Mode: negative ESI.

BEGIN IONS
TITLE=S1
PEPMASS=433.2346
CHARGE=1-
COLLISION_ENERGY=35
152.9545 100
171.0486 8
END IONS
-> Best ion formula, uncertain: C21H38O7P-. A better scan would help confirm this. Much of the strong signal is not assigned to this ion. RT 31.4 min.

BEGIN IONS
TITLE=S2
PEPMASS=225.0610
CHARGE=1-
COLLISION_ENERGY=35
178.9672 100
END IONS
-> Best ion formula, uncertain: C7H13O8-. Much of the strong signal is not assigned to this ion. RT 31.3 min.

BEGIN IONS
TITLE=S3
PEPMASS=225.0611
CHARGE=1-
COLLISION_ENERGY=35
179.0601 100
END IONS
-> Best ion formula, uncertain: C7H13O8-. Another ion of the same compound would help confirm this. Much of the strong signal is not assigned to this ion. RT 31.4 min.

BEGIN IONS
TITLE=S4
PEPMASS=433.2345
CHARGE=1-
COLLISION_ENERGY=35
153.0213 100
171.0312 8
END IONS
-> Best ion formula, uncertain: C21H38O7P-. A better scan would help confirm this. Much of the strong signal is not assigned to this ion. RT 31.4 min.

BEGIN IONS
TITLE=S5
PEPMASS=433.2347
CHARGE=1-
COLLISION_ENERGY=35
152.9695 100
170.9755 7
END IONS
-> Best ion formula, uncertain: C21H38O7P-. A better scan would help confirm this. Much of the strong signal is not assigned to this ion. RT 31.3 min.

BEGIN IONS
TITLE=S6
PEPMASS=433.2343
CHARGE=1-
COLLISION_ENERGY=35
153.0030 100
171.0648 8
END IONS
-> Best ion formula, uncertain: C21H38O7P-. A better scan would help confirm this. RT 31.4 min.

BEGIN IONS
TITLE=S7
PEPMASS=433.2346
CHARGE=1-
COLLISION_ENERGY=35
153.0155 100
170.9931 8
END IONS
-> Best ion formula, uncertain: C21H38O7P-. A better scan would help confirm this. Much of the strong signal is not assigned to this ion. RT 31.3 min.

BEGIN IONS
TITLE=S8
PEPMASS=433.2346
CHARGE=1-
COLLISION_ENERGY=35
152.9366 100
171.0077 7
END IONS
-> Best ion formula, uncertain: C21H38O7P-. A better scan would help confirm this. Much of the strong signal is not assigned to this ion. RT 31.3 min.

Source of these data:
Listed for the study as a whole: Jatropha curcas, blank sample
Instrument: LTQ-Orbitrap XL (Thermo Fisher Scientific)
Sample: organism: Jatropha curcas; dev stage: stage 2; isolate: KDRI2022_SE15_JC0002; tissue: fruit
Dataset: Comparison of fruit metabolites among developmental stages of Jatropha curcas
